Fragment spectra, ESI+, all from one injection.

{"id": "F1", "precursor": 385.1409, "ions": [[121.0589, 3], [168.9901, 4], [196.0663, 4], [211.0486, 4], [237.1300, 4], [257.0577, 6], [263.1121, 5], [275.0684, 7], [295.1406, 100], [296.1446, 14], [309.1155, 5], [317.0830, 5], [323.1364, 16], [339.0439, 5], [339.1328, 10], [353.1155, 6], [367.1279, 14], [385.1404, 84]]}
Tentative composition C20H21N2O6+. It comes off at 198 s.

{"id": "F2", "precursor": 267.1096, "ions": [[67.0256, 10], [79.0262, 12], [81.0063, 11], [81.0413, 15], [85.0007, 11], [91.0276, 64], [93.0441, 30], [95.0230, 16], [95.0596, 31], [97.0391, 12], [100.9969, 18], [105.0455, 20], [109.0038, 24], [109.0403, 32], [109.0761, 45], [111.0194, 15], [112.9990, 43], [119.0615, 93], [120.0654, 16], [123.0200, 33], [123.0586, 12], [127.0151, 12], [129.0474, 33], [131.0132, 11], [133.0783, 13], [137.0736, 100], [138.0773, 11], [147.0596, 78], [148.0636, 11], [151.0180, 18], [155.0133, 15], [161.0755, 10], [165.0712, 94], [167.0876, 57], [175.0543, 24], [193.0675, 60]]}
Tentative composition C11H15N4O4+. This scan alone may not settle the call. It comes off at 185 s.

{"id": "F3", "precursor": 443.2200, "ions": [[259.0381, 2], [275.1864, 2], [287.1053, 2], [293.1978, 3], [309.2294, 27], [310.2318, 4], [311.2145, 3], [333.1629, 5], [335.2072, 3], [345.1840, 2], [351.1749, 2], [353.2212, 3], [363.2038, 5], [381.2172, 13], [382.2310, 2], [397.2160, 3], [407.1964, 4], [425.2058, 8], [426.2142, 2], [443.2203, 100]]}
Neutral losses: 2 H2O to 407.1964. Formula candidates: C19H36N2NaO6S+ (score 0.08, explains 87%). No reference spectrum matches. It comes off at 215 s.

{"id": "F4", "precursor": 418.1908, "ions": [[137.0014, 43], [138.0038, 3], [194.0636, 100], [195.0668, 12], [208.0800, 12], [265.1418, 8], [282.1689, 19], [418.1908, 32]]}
No confident formula. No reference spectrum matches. It comes off at 100 s.

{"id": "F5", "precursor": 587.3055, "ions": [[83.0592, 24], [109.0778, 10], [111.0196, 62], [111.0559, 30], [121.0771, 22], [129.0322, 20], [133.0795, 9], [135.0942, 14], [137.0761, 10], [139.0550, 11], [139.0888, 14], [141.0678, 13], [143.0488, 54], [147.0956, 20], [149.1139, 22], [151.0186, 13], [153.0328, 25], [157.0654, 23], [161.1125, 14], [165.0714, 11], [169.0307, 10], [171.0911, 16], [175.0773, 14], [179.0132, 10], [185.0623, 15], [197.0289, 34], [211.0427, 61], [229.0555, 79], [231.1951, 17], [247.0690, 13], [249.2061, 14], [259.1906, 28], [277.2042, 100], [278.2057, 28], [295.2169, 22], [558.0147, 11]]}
Low-mass fragments fit 171.0911 C11H11N2+, 139.0550 C11H7+, 111.0559 C5H7N2O+. No confident formula. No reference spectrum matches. It comes off at 250 s.

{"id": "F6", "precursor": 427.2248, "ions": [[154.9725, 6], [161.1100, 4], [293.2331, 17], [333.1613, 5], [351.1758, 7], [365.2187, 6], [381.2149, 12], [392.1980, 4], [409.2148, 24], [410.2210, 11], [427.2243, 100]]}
Neutral losses: H2O to 409.2148. Tentative composition C24H31N2O5+. This scan alone may not settle the call. It comes off at 246 s.

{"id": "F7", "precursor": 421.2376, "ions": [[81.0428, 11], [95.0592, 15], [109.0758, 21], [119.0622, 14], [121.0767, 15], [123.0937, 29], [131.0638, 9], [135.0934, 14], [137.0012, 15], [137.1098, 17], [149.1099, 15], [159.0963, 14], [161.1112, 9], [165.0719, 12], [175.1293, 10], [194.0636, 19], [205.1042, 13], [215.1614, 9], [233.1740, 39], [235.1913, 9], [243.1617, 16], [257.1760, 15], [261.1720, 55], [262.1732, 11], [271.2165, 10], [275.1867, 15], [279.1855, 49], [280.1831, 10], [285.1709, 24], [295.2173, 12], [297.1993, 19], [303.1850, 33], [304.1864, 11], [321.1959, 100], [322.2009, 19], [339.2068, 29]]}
Low-mass fragments fit 109.0758 C6H9N2+. Formula candidates: C19H37N2O6S+ (score 0.24, explains 87%). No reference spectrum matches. It comes off at 216 s.

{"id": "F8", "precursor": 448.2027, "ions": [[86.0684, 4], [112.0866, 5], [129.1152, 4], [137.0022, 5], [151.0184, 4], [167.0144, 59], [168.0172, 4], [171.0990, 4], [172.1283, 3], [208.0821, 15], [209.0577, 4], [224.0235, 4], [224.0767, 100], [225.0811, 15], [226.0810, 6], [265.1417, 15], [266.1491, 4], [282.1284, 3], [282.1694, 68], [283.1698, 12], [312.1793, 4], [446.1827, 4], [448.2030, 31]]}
No confident formula. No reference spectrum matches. It comes off at 149 s.

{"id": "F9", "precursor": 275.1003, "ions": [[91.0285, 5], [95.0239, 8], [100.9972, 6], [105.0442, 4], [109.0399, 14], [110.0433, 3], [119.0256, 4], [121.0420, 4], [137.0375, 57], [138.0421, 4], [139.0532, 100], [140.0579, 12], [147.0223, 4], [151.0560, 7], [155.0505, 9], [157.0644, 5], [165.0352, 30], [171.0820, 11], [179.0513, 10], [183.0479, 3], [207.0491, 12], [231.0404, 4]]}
Low-mass fragments fit 109.0399 C5H5N2O+, 95.0239 C4H3N2O+, 91.0285 C5H3N2+. No confident formula. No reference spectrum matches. It comes off at 154 s.

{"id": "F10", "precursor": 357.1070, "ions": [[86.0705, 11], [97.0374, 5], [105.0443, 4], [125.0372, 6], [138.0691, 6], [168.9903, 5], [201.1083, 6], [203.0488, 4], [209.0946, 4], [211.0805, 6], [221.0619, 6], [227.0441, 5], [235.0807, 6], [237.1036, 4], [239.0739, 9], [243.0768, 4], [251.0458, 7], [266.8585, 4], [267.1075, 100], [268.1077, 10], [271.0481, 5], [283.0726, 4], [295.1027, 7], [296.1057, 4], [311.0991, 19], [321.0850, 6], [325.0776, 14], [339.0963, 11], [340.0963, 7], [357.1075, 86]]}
Neutral losses: H2O to 339.0963. Low-mass fragments fit 86.0705 C3H8N3+. Formula candidates: C16H16F3N2O4+ (score 0.38, explains 74%). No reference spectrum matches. It comes off at 171 s.

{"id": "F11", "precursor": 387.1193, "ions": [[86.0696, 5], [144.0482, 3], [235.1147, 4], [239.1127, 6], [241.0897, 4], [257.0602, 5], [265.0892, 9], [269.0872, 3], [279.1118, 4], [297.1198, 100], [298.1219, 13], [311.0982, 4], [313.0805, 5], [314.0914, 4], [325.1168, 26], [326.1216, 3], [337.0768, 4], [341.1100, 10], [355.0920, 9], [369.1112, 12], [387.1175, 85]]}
Main product ions: 355.0920 C18H15N2O6+, 325.1168 C18H17N2O4+. Tentative composition C19H19N2O7+. It comes off at 155 s.

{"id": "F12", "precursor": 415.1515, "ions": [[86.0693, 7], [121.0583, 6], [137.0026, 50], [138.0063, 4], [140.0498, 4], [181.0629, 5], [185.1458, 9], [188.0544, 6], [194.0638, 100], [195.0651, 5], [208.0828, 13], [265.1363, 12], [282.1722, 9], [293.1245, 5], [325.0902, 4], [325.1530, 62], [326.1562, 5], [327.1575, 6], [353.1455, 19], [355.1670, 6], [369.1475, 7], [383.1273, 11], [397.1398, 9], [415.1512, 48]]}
Tentative composition C21H23N2O7+. This scan alone may not settle the call. Some main peaks are unassigned, so the spectrum may be mixed. It comes off at 183 s.

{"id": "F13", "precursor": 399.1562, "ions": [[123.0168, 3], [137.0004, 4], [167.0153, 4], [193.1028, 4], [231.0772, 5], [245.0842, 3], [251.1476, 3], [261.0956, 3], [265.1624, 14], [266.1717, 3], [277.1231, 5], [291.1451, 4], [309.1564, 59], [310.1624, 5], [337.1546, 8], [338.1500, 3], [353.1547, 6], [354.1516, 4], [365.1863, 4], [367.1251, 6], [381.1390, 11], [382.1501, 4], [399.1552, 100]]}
Peaks explained: 337.1546 C20H21N2O3+, 231.0772 C12H11N2O3+. Tentative composition C21H23N2O6+. It comes off at 210 s.

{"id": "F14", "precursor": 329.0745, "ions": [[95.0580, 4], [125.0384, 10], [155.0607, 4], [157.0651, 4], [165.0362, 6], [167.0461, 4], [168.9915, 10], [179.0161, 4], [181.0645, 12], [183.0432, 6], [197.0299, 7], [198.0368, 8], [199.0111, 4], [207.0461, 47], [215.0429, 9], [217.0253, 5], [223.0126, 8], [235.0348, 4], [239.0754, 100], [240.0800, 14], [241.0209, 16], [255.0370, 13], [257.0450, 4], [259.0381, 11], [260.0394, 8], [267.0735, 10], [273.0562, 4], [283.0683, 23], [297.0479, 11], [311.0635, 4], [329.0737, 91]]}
Neutral losses: CH4O to 297.0479, CH2O2 to 283.0683. Formula candidates: C14H12F3N2O4+ (score 0.55, explains 86%); C12H17N4O3S2+ (score 0.17, explains 88%). The first would be C14H11F3N2O4 as [M+H]+. Under C14H12F3N2O4+: assigned ions: 297.0479 C13H8F3N2O3+, 283.0683 C13H10F3N2O2+, 181.0645 C13H9O+. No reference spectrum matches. It comes off at 103 s.

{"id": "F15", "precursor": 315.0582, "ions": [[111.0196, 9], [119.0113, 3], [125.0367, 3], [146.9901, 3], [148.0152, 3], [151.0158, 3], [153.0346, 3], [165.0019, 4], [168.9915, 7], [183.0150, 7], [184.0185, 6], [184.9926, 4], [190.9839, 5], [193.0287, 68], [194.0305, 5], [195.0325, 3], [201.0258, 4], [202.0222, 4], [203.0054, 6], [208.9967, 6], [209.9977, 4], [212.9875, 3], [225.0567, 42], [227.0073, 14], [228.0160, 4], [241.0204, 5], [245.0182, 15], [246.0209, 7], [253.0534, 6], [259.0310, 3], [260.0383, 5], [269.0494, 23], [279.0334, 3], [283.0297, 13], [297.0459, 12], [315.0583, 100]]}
Neutral losses: H2O to 297.0459, C5H8O4 to 183.0150. No confident formula. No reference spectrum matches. It comes off at 46 s.

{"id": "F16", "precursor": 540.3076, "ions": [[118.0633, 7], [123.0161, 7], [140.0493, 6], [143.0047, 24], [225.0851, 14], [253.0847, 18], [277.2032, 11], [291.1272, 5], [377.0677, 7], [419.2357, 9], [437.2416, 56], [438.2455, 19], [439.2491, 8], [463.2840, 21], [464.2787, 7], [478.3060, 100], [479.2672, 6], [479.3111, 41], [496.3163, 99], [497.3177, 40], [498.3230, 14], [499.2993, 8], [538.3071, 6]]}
Neutral losses: CO2 to 496.3163. Formula candidates: C26H48NNaO7P+ (score 0.45, explains 80%). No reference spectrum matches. It comes off at 236 s.

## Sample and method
Organism: Ramaria velocimutans
MS platform: impact HD
This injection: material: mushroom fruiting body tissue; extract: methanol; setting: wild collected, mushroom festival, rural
Title: Mount Pisgah Mushrooms 2019 Samples
